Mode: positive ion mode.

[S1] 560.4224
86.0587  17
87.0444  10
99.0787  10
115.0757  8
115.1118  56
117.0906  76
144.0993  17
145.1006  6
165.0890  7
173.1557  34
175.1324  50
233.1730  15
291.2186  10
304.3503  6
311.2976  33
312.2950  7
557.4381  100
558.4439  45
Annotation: Low-mass fragments fit 115.1118 C7H15O+, 115.0757 C6H11O2+, 87.0444 C4H7O2+. No formula scored well. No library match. tR 8.6 min.

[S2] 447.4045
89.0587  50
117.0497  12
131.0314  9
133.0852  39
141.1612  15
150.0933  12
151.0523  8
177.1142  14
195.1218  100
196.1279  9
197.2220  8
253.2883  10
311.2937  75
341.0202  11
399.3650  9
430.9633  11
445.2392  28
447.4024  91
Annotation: Tentative composition C26H55O5+. tR 8.5 min.
Assigned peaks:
  195.1218 C8H19O5+
  253.2883 C18H37+
  447.4024 C26H55O5+ precursor
Candidates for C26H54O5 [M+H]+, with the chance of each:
  2-[2-[2-(2-octadecoxyethoxy)ethoxy]ethoxy]ethanol, CCCCCCCCCCCCCCCCCCOCCOCCOCCOCCO 0.32
  other 0.68

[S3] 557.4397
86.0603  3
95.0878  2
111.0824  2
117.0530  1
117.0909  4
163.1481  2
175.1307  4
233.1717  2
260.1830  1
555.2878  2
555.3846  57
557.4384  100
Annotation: Tentative composition C30H62NaO7+. Another ion of the same compound would help confirm this. tR 8.5 min.

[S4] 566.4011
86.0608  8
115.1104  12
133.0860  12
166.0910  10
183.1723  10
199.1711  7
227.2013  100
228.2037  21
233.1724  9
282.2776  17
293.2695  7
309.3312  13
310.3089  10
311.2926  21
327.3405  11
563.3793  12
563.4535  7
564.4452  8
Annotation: Low-mass fragments fit 86.0608 C4H8NO+. No formula scored well. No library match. tR 8.6 min.

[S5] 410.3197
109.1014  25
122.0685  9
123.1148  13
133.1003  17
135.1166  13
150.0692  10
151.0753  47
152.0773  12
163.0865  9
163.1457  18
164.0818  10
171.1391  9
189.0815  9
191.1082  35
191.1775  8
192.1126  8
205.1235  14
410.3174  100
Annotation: Low-mass fragments fit 135.1166 C10H15+, 109.1014 C8H13+. No formula scored well. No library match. tR 8.5 min.

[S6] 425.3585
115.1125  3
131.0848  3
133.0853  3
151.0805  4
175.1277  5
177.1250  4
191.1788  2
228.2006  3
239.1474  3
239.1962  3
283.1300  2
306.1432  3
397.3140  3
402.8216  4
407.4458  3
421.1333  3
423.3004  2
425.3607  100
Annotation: Tentative composition C24H50NaO4+. Another ion of the same compound would help confirm this. tR 8.6 min.

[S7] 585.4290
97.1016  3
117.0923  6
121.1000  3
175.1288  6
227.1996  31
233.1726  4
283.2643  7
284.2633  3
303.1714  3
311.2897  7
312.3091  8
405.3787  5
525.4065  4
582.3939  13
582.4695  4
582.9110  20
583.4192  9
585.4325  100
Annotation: Tentative composition C40H57O3+. This scan alone may not settle the call. tR 8.6 min.

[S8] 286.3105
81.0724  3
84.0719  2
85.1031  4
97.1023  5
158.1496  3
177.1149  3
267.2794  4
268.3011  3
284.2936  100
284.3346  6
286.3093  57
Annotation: Tentative composition C18H40NO+. Possibly formed in the source. tR 8.5 min.

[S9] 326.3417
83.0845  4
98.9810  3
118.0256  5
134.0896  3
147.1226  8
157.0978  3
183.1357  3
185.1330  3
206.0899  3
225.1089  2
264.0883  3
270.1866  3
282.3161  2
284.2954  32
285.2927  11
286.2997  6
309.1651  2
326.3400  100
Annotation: Tentative composition C21H44NO+. tR 8.4 min.
Assigned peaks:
  83.0845 C6H11+
  282.3161 C19H40N+
  284.2954 C18H38NO+
  326.3400 C21H44NO+ precursor
Candidates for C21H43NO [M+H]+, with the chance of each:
  N-propan-2-yloctadecanamide, CCCCCCCCCCCCCCCCCC(=O)NC(C)C 0.12
  16-methyl-N-propan-2-ylheptadecanamide, CC(C)CCCCCCCCCCCCCCC(=O)NC(C)C 0.06
  other 0.82

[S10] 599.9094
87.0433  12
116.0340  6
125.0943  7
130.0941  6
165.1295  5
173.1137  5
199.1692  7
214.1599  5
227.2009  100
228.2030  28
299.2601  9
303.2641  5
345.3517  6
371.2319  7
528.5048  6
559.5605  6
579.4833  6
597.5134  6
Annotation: Low-mass fragments fit 116.0340 C4H6NO3+, 87.0433 C4H7O2+. No formula scored well. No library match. tR 8.6 min.

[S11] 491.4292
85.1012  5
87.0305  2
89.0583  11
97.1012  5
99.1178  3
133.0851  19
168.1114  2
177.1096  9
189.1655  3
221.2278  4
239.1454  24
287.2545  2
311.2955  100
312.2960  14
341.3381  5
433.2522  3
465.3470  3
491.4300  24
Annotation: The ion is C28H59O6+. This scan alone may not settle the call. Some main peaks are unassigned, so the spectrum may be mixed. tR 8.5 min.

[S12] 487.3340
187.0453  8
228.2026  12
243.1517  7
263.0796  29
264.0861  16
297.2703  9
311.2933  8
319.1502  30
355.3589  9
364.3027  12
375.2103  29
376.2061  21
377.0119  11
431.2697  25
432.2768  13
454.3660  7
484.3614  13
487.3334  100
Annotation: The ion is C30H48O3P+. This scan alone may not settle the call. tR 8.6 min.

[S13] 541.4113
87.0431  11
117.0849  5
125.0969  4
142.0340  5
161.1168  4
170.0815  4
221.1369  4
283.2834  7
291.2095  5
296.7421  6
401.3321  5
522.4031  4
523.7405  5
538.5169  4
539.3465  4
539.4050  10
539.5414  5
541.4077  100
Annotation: Low-mass fragments fit 170.0815 C8H12NO3+, 87.0431 C4H7O2+. No formula scored well. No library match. tR 8.6 min.

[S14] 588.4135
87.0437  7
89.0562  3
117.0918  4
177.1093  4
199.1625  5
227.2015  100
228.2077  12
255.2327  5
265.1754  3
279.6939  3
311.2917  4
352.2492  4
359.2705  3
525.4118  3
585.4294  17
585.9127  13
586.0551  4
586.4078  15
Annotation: Tentative composition C31H58NO9+. This scan alone may not settle the call. tR 8.6 min.
Assigned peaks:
  87.0437 C4H7O2+
  227.2015 C14H27O2+
  255.2327 C16H31O2+

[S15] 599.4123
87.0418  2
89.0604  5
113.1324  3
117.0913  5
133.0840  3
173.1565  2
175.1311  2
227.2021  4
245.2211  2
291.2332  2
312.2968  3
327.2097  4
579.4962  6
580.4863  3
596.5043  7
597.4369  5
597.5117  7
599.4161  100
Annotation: Tentative composition C33H59O9+. This scan alone may not settle the call. tR 8.5 min.

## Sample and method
Organism or sample type: Homo sapiens
Instrument: maXis
Study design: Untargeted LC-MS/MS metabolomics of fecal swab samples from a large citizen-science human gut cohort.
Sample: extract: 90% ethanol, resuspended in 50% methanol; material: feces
Data set: AmericanGut3K dataset
